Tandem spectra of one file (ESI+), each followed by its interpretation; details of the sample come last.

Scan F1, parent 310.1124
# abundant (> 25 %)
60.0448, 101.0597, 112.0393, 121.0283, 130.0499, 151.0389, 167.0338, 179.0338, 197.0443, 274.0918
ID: [M+H]+ of C11H19NO9; best candidate, uncertain: N-acetylneuraminate, CC(=O)NC1C(O)CC(O)(C(=O)O)OC1C(O)C(O)CO. Eluted at 0.3 min.
Ranked candidates for C11H19NO9 [M+H]+: N-acetylneuraminate, CC(=O)NC1C(O)CC(O)(C(=O)O)OC1C(O)C(O)CO: 0.66; Aceneuramic acid, CC(=O)NC(C(O)CC(=O)C(=O)O)C(O)C(O)C(O)CO: 0.06; none of these: 0.28
Assigned peaks: m/z 60.0448 C2H6NO+; m/z 101.0597 C5H9O2+; m/z 112.0393 C5H6NO2+; m/z 121.0283 C7H5O2+; m/z 130.0499 C5H8NO3+; m/z 151.0389 C8H7O3+; m/z 167.0338 C8H7O4+; m/z 179.0338 C9H7O4+; m/z 197.0443 C9H9O5+; m/z 274.0918 C11H16NO7+ (loss of 2 H2O)

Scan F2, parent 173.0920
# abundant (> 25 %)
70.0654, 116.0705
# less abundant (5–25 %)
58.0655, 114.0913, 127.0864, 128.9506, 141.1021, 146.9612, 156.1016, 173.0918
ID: [M+H]+ of C7H12N2O3; probably Glycyl-L-proline, NCC(=O)N1CCCC1C(=O)O or a near isomer. This scan alone may not settle the call. Eluted at 0.3 min.
Ranked candidates for C7H12N2O3 [M+H]+: Glycyl-L-proline, NCC(=O)N1CCCC1C(=O)O: 0.79; none of these: 0.21
Assigned peaks: m/z 58.0655 C3H8N+; m/z 70.0654 C4H8N+; m/z 114.0913 C6H12NO+ (loss of CHNO2); m/z 116.0705 C5H10NO2+ (loss of C2H3NO); m/z 127.0864 C6H11N2O+ (loss of CH2O2); m/z 173.0918 C7H13N2O3+ (precursor)

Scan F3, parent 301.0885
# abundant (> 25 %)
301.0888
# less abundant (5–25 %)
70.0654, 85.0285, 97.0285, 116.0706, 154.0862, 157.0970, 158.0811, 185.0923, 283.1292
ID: Small ions: 97.0285 C5H5O2+, 85.0285 C4H5O2+, 70.0654 C4H8N+. Eluted at 0.3 min.

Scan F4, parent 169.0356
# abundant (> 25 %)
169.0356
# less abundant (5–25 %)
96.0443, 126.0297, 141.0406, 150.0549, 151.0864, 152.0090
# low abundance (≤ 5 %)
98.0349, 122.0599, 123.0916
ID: C5H5N4O3+; most likely C5H4N4O3 as [M+H]+. No structure assigned. This scan alone may not settle the call. Eluted at 0.3 min.
Ranked candidates for C5H4N4O3 [M+H]+: Uric acid, O=c1[nH]c(=O)c2[nH]c(O)nc2[nH]1: 0.21; 2,4-dihydro-1H-pyrazolo[4,3-d]pyrimidine-3,5,7-trione, O=c1[nH]c(=O)c2[nH][nH]c(=O)c2[nH]1: 0.03; none of these: 0.76
Assigned peaks: m/z 98.0349 C3H4N3O+ (loss of C2HNO2); m/z 126.0297 C4H4N3O2+ (loss of HNCO); m/z 141.0406 C4H5N4O2+ (loss of CO); m/z 169.0356 C5H5N4O3+ (precursor)

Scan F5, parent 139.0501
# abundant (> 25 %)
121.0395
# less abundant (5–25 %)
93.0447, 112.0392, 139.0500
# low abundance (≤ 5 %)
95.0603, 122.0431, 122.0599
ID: Likely Urocanic acid, O=C(O)C=Cc1cnc[nH]1 (C6H6N2O2, [M+H]+). Class: Azoles. Eluted at 0.4 min.
Ranked candidates for C6H6N2O2 [M+H]+: Urocanic acid, O=C(O)C=Cc1cnc[nH]1: 0.88; none of these: 0.12
Assigned peaks: m/z 93.0447 C5H5N2+ (loss of CH2O2); m/z 112.0392 C5H6NO2+ (loss of HCN); m/z 121.0395 C6H5N2O+ (loss of H2O); m/z 139.0500 C6H7N2O2+ (precursor)

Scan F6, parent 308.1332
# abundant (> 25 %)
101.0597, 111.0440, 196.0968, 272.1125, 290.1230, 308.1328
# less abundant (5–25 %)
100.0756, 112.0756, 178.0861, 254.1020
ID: Ion formula probably C12H22NO8+. This scan alone may not settle the call. Eluted at 0.4 min.
Assigned peaks: m/z 100.0756 C5H10NO+; m/z 101.0597 C5H9O2+; m/z 111.0440 C6H7O2+; m/z 112.0756 C6H10NO+; m/z 178.0861 C10H12NO2+; m/z 196.0968 C10H14NO3+; m/z 254.1020 C12H16NO5+ (loss of 3 H2O); m/z 272.1125 C12H18NO6+ (loss of 2 H2O); m/z 290.1230 C12H20NO7+ (loss of H2O); m/z 308.1328 C12H22NO8+ (precursor)

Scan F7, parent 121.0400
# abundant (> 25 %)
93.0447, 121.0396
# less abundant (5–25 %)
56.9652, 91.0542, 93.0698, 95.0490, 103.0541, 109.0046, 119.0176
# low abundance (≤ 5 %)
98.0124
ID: Composition C6H5N2O+; not identified further. Eluted at 0.4 min.

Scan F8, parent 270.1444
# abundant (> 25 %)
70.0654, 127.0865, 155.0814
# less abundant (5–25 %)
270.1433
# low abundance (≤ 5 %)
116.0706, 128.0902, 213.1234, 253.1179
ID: [M+H]+ of C12H19N3O4; probably Gly-Pro-Pro, NCC(=O)N1CCCC1C(=O)N1CCCC1C(=O)O or a near isomer. Class: Polypeptides. Eluted at 0.4 min.
Ranked candidates for C12H19N3O4 [M+H]+: Gly-Pro-Pro, NCC(=O)N1CCCC1C(=O)N1CCCC1C(=O)O: 0.80; none of these: 0.20
Assigned peaks: m/z 70.0654 C4H8N+; m/z 116.0706 C5H10NO2+; m/z 127.0865 C6H11N2O+; m/z 155.0814 C7H11N2O2+; m/z 213.1234 C10H17N2O3+ (loss of C2H3NO); m/z 270.1433 C12H20N3O4+ (precursor)

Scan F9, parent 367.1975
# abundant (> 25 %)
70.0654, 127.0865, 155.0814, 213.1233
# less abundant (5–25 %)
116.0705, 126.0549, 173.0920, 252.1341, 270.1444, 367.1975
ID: [M+H]+ of C17H26N4O5; a weak lead is NCC(=O)N1CCCC1C(=O)N1CCCC1C(=O)N1CCCC1C(=O)O or something close to it. Eluted at 0.4 min.
Ranked candidates for C17H26N4O5 [M+H]+: NCC(=O)N1CCCC1C(=O)N1CCCC1C(=O)N1CCCC1C(=O)O: 0.65; none of these: 0.35
Assigned peaks: m/z 70.0654 C4H8N+; m/z 116.0705 C5H10NO2+; m/z 126.0549 C6H8NO2+; m/z 127.0865 C6H11N2O+; m/z 155.0814 C7H11N2O2+; m/z 173.0920 C7H13N2O3+; m/z 213.1233 C10H17N2O3+; m/z 252.1341 C12H18N3O3+; m/z 270.1444 C12H20N3O4+ (loss of C5H7NO); m/z 367.1975 C17H27N4O5+ (precursor)

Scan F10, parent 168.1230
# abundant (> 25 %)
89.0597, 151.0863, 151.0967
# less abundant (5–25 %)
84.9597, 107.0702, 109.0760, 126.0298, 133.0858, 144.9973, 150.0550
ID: [M+NH4]+ of C6H14O4; best candidate, uncertain: Triethylene glycol, OCCOCCOCCO. Eluted at 0.4 min.
Ranked candidates for C6H14O4 [M+NH4]+: Triethylene glycol, OCCOCCOCCO: 0.52; 1-[1-(1-hydroxyethoxy)ethoxy]ethanol, CC(O)OC(C)OC(C)O: 0.03; none of these: 0.45
Assigned peaks: m/z 89.0597 C4H9O2+ (loss of C2H9NO2); m/z 107.0702 C4H11O3+ (loss of C2H7NO); m/z 133.0858 C6H13O3+ (loss of H2O + NH3); m/z 151.0967 C6H15O4+ (loss of NH3)

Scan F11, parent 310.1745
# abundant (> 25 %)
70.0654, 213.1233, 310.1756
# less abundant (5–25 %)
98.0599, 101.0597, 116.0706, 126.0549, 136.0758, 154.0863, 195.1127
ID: [M+H]+ of C15H23N3O4; probably Pro-Pro-Pro, O=C(O)C1CCCN1C(=O)C1CCCN1C(=O)C1CCCN1 or a near isomer. Eluted at 0.4 min.
Ranked candidates for C15H23N3O4 [M+H]+: Pro-Pro-Pro, O=C(O)C1CCCN1C(=O)C1CCCN1C(=O)C1CCCN1: 0.72; none of these: 0.28
Assigned peaks: m/z 70.0654 C4H8N+; m/z 98.0599 C5H8NO+; m/z 101.0597 C5H9O2+; m/z 116.0706 C5H10NO2+; m/z 126.0549 C6H8NO2+; m/z 136.0758 C8H10NO+; m/z 154.0863 C8H12NO2+; m/z 195.1127 C10H15N2O2+; m/z 213.1233 C10H17N2O3+ (loss of C5H7NO); m/z 310.1756 C15H24N3O4+ (precursor)

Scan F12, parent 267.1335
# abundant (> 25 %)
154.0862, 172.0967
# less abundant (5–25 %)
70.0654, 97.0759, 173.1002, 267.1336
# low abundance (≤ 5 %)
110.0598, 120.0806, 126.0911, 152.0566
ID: C13H19N2O4+; most likely C13H18N2O4 as [M+H]+. No structure assigned. This scan alone may not settle the call. Eluted at 0.4 min.
Assigned peaks: m/z 70.0654 C4H8N+; m/z 97.0759 C5H9N2+; m/z 154.0862 C8H12NO2+; m/z 172.0967 C8H14NO3+ (loss of C5H5NO); m/z 267.1336 C13H19N2O4+ (precursor)

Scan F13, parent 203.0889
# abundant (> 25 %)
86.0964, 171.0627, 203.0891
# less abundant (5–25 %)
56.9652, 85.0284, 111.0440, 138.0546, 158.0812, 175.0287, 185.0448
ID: Losses from the precursor: CH4O to 171.0627. Eluted at 0.4 min.

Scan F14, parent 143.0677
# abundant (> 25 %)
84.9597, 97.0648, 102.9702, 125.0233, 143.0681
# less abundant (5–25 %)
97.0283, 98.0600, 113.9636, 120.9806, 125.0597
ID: Not annotated. Eluted at 0.5 min.

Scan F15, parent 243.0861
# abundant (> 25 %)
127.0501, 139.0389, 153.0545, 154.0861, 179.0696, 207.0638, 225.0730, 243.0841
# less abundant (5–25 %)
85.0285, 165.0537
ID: Losses from the precursor: CH2O2 + H2O to 179.0696. Small ions: 127.0501 C5H7N2O2+, 85.0285 C4H5O2+. Eluted at 0.5 min.

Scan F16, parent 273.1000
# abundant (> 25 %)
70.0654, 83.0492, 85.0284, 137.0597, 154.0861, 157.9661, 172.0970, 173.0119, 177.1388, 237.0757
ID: Formula candidates: C11H18N2O4P+ (score 0.88, explains 86%). If right, neutral C11H17N2O4P, [M+H]+. Under C11H18N2O4P+: main product ions: 177.1388 C11H17N2+, 173.0119 C5H6N2O3P+, 83.0492 C5H7O+, 70.0654 C4H8N+. Eluted at 0.5 min.

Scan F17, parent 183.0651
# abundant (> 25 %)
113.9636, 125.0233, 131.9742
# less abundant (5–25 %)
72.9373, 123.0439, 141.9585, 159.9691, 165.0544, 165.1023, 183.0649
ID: C9H11O4+; most likely C9H10O4 as [M+H]+. No structure assigned. Much of the strong signal is not assigned to this ion. Eluted at 0.5 min.

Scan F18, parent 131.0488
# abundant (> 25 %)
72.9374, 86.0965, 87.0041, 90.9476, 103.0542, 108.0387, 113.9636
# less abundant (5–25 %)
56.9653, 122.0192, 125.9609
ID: Losses from the precursor: CO to 103.0542. Small ions: 103.0542 C8H7+. Eluted at 0.5 min.

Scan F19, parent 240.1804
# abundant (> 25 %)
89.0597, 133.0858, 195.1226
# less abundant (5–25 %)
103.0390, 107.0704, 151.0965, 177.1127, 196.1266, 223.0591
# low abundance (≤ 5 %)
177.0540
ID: Likely 3,6,9,12-Tetraoxatetradecan-1-ol, CCOCCOCCOCCOCCO (C10H22O5, [M+NH4]+). Class: Organooxygen compounds. Eluted at 0.5 min.
Ranked candidates for C10H22O5 [M+NH4]+: 3,6,9,12-Tetraoxatetradecan-1-ol, CCOCCOCCOCCOCCO: 0.71; none of these: 0.29
Assigned peaks: m/z 89.0597 C4H9O2+; m/z 103.0390 C4H7O3+; m/z 107.0704 C4H11O3+ (*OCCOCCO); m/z 151.0965 C6H15O4+ (*OCCOCCOCCO); m/z 177.1127 C8H17O4+ (loss of C2H9NO); m/z 195.1226 C8H19O5+ (loss of C2H7N)

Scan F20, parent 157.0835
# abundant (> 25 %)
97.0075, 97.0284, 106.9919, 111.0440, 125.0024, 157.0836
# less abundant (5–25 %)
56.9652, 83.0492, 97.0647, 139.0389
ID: Ion formula probably C6H14NaO3+. Much of the strong signal is not assigned to this ion. Eluted at 0.5 min.

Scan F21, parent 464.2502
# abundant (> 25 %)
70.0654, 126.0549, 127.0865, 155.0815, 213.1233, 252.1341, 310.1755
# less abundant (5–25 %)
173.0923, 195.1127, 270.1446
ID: [M+H]+ of C22H33N5O6; probably NCC(=O)N1CCCC1C(=O)N1CCCC1C(=O)N1CCCC1C(=O)N1CCCC1C(=O)O or a near isomer. Eluted at 0.5 min.
Ranked candidates for C22H33N5O6 [M+H]+: NCC(=O)N1CCCC1C(=O)N1CCCC1C(=O)N1CCCC1C(=O)N1CCCC1C(=O)O: 0.75; none of these: 0.25
Assigned peaks: m/z 70.0654 C4H8N+; m/z 126.0549 C6H8NO2+; m/z 127.0865 C6H11N2O+; m/z 155.0815 C7H11N2O2+; m/z 173.0923 C7H13N2O3+; m/z 195.1127 C10H15N2O2+; m/z 213.1233 C10H17N2O3+; m/z 252.1341 C12H18N3O3+; m/z 270.1446 C12H20N3O4+; m/z 310.1755 C15H24N3O4+

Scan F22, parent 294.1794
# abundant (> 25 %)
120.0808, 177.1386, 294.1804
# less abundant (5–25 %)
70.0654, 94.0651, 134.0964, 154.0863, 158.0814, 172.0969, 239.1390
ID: Ion formula probably C15H24N3O3+. This scan alone may not settle the call. Eluted at 0.5 min.
Ranked candidates for C15H23N3O3 [M+H]+: Lysylphenylalanine, NCCCCC(N)C(=O)NC(Cc1ccccc1)C(=O)O: 0.31; phenylalanyllysine, NCCCCC(NC(=O)C(N)Cc1ccccc1)C(=O)O: 0.03; none of these: 0.66
Assigned peaks: m/z 70.0654 C4H8N+; m/z 94.0651 C6H8N+; m/z 120.0808 C8H10N+; m/z 134.0964 C9H12N+; m/z 154.0863 C8H12NO2+; m/z 158.0814 C7H12NO3+; m/z 172.0969 C8H14NO3+; m/z 177.1386 C11H17N2+; m/z 239.1390 C12H19N2O3+ (loss of C3H5N); m/z 294.1804 C15H24N3O3+ (precursor)

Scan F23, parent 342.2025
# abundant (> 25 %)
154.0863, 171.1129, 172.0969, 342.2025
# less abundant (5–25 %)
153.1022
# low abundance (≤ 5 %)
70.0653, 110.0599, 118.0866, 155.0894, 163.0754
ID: Ion formula probably C16H28N3O5+. Eluted at 0.5 min.
Assigned peaks: m/z 70.0653 C4H8N+; m/z 153.1022 C8H13N2O+; m/z 154.0863 C8H12NO2+; m/z 171.1129 C8H15N2O2+; m/z 172.0969 C8H14NO3+; m/z 342.2025 C16H28N3O5+ (precursor)

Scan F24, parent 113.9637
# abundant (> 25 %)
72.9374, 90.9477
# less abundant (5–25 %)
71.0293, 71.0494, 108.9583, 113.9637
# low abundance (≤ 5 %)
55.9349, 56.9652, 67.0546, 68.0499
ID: Probably not a sample metabolite as such: iron adduct ion, FeC2H4NO+. Eluted at 0.5 min.

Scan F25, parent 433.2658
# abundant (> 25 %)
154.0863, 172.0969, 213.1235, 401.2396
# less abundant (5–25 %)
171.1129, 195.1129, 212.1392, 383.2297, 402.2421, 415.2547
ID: Ion formula probably C19H37N4O7+. Eluted at 0.6 min.
Assigned peaks: m/z 154.0863 C8H12NO2+; m/z 171.1129 C8H15N2O2+; m/z 172.0969 C8H14NO3+; m/z 195.1129 C10H15N2O2+; m/z 212.1392 C10H18N3O2+; m/z 213.1235 C10H17N2O3+; m/z 383.2297 C18H31N4O5+ (loss of CH6O2); m/z 401.2396 C18H33N4O6+ (loss of CH4O); m/z 415.2547 C19H35N4O6+ (loss of H2O)

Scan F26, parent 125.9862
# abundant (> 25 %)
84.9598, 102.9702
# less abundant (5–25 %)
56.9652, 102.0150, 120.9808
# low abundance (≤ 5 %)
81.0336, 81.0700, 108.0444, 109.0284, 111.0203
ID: Probably not a sample metabolite as such: calcium adduct ion, CaC3H4NO2+. Eluted at 0.6 min.

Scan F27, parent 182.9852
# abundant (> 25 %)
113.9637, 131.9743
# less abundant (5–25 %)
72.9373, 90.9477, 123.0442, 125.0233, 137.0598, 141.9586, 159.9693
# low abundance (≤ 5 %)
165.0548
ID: Reads as inorganic or metal-containing ion. Eluted at 0.6 min.

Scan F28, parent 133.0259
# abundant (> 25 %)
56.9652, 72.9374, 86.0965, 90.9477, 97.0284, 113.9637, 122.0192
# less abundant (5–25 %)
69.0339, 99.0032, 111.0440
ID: Small ions: 69.0339 C4H5O+. Eluted at 0.6 min.

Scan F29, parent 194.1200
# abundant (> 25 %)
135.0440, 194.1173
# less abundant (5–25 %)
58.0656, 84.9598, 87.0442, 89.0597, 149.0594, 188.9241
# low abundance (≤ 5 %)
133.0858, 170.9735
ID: C11H16NO2+; most likely C11H15NO2 as [M+H]+. No structure assigned. Eluted at 0.6 min.
Ranked candidates for C11H15NO2 [M+H]+: Butyl 4-aminobenzoate, CCCCOC(=O)c1ccc(N)cc1: 0.20; pentyl pyridine-4-carboxylate, CCCCCOC(=O)c1ccncc1: 0.04; none of these: 0.76
Assigned peaks: m/z 58.0656 C3H8N+; m/z 87.0442 C4H7O2+; m/z 135.0440 C8H7O2+ (loss of C3H9N); m/z 149.0594 C9H9O2+ (loss of C2H7N); m/z 194.1173 C11H16NO2+ (precursor)

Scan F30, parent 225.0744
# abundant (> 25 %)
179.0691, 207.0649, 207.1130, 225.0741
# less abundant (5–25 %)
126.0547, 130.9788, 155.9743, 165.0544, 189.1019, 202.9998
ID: Losses from the precursor: H2O to 207.0649, CH2O2 to 179.0691, C2H4O2 to 165.0544. Eluted at 0.6 min.

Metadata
Species: Homo sapiens
Acquired on: Q Exactive
Preparation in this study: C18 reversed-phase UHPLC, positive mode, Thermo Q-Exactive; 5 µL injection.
Time: 10:00
Method: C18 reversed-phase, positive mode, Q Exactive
Data set: SEED - - part 1 Jan 2018
